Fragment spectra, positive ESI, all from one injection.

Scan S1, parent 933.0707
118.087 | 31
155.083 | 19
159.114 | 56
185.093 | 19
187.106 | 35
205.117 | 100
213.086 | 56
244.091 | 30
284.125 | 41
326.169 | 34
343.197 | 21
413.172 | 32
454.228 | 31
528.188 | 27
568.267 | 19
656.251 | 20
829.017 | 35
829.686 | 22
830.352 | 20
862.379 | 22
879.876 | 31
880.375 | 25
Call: Fragments with one fitting formula: 118.087 C5H12NO2+. Eluted at 215 s.

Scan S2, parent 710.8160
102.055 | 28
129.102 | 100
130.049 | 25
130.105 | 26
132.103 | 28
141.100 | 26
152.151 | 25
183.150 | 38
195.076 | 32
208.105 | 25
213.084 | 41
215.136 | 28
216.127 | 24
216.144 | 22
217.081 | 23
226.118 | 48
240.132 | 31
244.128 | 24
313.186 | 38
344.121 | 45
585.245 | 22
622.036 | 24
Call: Fragments with one fitting formula: 130.049 C5H8NO3+, 102.055 C4H8NO2+. Eluted at 219 s.

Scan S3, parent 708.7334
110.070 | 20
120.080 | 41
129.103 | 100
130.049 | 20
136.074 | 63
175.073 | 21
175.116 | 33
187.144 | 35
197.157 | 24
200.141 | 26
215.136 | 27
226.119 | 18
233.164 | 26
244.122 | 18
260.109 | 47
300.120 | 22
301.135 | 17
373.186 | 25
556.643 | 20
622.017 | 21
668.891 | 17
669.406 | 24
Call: Fragments with one fitting formula: 130.049 C5H8NO3+, 129.103 C6H13N2O+, 120.080 C8H10N+. Commonly read as 120.080 (phenylalanine immonium), though other structures fit. Eluted at 326 s.

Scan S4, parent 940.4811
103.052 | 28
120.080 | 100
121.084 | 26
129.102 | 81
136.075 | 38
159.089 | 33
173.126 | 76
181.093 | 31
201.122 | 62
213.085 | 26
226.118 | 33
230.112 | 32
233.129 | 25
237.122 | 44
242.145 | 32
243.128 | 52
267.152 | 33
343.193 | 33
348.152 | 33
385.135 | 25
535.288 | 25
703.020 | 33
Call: Fragments with one fitting formula: 120.080 C8H10N+. Commonly read as 120.080 (phenylalanine immonium), though other structures fit. Eluted at 364 s.

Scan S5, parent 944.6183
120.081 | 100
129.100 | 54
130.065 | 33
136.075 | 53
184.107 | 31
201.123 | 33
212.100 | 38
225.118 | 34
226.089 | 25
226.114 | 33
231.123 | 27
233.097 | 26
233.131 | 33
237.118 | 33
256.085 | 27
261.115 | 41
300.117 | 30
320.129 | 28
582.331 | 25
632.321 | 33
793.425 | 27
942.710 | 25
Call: Fragments with one fitting formula: 130.065 C9H8N+, 120.081 C8H10N+. Commonly read as 130.065 (indole methylene), 120.081 (phenylalanine immonium), though other structures fit. Eluted at 364 s.

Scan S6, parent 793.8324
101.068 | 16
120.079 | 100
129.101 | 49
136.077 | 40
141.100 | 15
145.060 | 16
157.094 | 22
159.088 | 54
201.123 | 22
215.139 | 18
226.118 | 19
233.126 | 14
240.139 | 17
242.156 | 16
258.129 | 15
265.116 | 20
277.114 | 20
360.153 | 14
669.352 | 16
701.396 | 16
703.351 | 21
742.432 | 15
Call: Fragments with one fitting formula: 145.060 C5H9N2O3+. Eluted at 367 s.

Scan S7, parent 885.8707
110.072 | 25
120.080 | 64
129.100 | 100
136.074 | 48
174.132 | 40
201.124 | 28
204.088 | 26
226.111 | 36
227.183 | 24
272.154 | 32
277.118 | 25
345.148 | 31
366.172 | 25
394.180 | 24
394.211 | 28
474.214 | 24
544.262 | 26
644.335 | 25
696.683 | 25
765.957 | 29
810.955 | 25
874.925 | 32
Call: Fragments with one fitting formula: 120.080 C8H10N+. Commonly read as 120.080 (phenylalanine immonium), though other structures fit. Eluted at 389 s.

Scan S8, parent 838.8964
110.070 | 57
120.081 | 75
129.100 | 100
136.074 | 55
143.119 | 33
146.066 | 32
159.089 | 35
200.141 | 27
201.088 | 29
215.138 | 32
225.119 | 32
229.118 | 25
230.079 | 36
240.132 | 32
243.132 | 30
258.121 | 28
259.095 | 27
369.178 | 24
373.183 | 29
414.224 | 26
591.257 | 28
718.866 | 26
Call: Fragments with one fitting formula: 120.081 C8H10N+. Commonly read as 120.081 (phenylalanine immonium), though other structures fit. Eluted at 398 s.

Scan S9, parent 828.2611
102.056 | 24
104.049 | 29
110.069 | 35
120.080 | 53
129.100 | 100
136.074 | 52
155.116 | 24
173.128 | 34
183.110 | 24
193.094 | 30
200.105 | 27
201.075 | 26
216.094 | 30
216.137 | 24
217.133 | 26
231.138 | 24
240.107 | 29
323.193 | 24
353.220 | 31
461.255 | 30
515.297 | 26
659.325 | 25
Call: Fragments with one fitting formula: 120.080 C8H10N+, 104.049 C7H6N+, 102.056 C4H8NO2+. Commonly read as 120.080 (phenylalanine immonium), though other structures fit. Eluted at 406 s.

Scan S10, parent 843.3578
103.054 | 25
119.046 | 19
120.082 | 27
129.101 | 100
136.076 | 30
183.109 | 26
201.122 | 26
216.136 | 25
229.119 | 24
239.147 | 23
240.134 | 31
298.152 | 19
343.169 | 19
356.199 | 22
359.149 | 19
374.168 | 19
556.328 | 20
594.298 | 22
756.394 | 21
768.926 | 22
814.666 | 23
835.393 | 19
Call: Fragments with one fitting formula: 136.076 C8H10NO+, 103.054 C8H7+. Commonly read as 136.076 (tyrosine immonium), though other structures fit. Eluted at 409 s.

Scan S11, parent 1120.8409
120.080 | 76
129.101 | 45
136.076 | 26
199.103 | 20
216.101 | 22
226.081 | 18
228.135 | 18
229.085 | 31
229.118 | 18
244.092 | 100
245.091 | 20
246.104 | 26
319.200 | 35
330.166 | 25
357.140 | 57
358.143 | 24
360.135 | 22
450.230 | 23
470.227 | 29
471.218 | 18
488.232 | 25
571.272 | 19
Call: Fragments with one fitting formula: 136.076 C8H10NO+, 120.080 C8H10N+. Commonly read as 136.076 (tyrosine immonium), 120.080 (phenylalanine immonium), though other structures fit. Eluted at 424 s.

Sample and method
Organism or sample type: Mus musculus
Acquired on: maXis
Preparation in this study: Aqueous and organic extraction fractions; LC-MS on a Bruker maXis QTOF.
This injection: extract: aqueous
Project: Mouse dataset
